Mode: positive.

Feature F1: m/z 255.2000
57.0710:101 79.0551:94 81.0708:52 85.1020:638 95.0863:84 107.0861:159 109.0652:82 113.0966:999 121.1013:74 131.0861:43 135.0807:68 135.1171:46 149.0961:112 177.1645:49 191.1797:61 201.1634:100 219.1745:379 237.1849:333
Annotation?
Formula: undetermined. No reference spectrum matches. It comes off at 67.1 min.

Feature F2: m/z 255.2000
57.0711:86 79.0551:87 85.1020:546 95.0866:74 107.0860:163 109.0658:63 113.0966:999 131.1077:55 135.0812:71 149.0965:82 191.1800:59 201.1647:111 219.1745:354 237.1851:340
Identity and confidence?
Formula: undetermined. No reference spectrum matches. It comes off at 67.5 min.

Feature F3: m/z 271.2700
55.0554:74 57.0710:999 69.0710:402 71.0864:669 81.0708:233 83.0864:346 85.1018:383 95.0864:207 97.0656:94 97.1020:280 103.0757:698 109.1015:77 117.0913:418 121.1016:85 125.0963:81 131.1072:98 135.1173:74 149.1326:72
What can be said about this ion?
By mass alone: 71.0864 C5H11+, 69.0710 C5H9+, 57.0710 C4H9+. Formula: undetermined. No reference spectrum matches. It comes off at 67.2 min.

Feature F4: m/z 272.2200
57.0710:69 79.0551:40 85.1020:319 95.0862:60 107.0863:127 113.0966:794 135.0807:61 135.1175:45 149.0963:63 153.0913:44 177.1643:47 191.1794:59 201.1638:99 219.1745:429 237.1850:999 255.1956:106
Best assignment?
By mass alone: 57.0710 C4H9+. Formula: undetermined. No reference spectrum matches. It comes off at 67.5 min.

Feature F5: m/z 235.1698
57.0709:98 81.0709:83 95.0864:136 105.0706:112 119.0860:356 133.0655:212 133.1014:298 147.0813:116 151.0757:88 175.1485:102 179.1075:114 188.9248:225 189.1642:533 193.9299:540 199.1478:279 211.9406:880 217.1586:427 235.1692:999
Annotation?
The ion is C15H23O2+. It comes off at 68.4 min.
Fragment ions: 235.1692 C15H23O2+ precursor; 217.1586 C15H21O+ (H2O lost); 199.1478 C15H19+ (2 H2O lost); 189.1642 C14H21+ (CH2O2 lost); 179.1075 C11H15O2+ (C4H8 lost); 175.1485 C13H19+ (C2H4O2 lost); 151.0757 C9H11O2+ (C6H12 lost); 147.0813 C10H11O+ (C5H12O lost); 133.1014 C10H13+; 133.0655 C9H9O+; 119.0860 C9H11+; 105.0706 C8H9+; 95.0864 C7H11+; 81.0709 C6H9+; 57.0709 C4H9+

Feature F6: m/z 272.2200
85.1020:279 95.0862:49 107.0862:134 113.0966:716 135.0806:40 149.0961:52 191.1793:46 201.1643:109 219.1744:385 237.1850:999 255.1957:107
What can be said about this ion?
Formula: undetermined. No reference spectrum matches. It comes off at 67.1 min.

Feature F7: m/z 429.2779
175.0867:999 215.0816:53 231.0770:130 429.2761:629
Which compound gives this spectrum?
Tentative formulas, best first: C25H37N2O4+ (score 0.40, explains 65%). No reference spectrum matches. It comes off at 67.8 min.

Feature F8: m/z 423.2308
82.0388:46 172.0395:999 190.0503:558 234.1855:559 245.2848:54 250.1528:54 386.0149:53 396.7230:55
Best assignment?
Ion formula probably C25H31N2O4+. It comes off at 67.1 min.
Fragment ions: 234.1855 C15H24NO+; 190.0503 C10H8NO3+; 172.0395 C10H6NO2+

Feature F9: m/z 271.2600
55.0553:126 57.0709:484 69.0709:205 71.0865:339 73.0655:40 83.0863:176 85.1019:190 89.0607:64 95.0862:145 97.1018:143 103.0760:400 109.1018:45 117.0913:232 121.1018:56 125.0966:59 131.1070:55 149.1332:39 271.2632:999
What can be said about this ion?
By mass alone: 71.0865 C5H11+, 69.0709 C5H9+, 57.0709 C4H9+, 55.0553 C4H7+. Formula: undetermined. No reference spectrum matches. It comes off at 67.3 min.

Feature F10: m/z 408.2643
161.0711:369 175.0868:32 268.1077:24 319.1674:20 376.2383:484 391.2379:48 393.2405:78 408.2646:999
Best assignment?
Losses from the precursor: CH4O to 376.2383. Tentative formulas, best first: C23H35N3NaO2+ (score 0.22, explains 100%). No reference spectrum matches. It comes off at 68.7 min.

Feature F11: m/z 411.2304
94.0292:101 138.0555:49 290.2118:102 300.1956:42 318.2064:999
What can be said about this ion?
Tentative formulas, best first: C24H31N2O4+ (score 0.65, explains 82%). The first would be C24H30N2O4 as [M+H]+. Under C24H31N2O4+: fragment formulas: 318.2064 C19H28NO3+, 300.1956 C19H26NO2+, 290.2118 C18H28NO2+, 138.0555 C7H8NO2+, 94.0292 C5H4NO+. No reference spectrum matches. It comes off at 67.4 min.

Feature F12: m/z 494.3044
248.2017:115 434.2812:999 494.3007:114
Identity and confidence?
Ion formula probably C29H40N3O4+. It comes off at 67.2 min.
Fragment ions: 494.3007 C29H40N3O4+ precursor; 434.2812 C27H36N3O2+ (C2H4O2 lost); 248.2017 C16H26NO+

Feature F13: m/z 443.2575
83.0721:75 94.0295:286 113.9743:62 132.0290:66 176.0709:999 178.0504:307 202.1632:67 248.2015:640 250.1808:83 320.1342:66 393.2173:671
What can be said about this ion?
C25H35N2O5+; most likely C25H34N2O5 as [M+H]+. No structure assigned. It comes off at 67.8 min.
Fragment ions: 393.2173 C24H29N2O3+ (CH6O2 lost); 250.1808 C15H24NO2+; 248.2015 C16H26NO+; 178.0504 C9H8NO3+; 176.0709 C10H10NO2+; 132.0290 C4H6NO4+; 94.0295 C5H4NO+

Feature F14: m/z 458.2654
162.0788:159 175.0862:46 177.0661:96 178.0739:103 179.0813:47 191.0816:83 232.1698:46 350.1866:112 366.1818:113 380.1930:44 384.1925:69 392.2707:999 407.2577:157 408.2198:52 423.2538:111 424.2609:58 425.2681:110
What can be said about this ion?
Tentative formulas, best first: C25H36N3O5+ (score 0.15, explains 97%). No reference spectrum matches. It comes off at 68.7 min.

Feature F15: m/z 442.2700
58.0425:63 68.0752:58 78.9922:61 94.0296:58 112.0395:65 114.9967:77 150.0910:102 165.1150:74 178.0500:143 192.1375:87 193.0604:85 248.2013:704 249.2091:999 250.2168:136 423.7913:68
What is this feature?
By mass alone: 112.0395 C5H6NO2+, 94.0296 C5H4NO+. Formula: undetermined. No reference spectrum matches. It comes off at 66.9 min.

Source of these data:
Organism or sample type: Streptomyces coelicolor
MS platform: Diones UltiMate 3000
Preparation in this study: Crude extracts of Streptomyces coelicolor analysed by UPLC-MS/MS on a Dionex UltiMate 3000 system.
Project: Streptomyces data August 2019
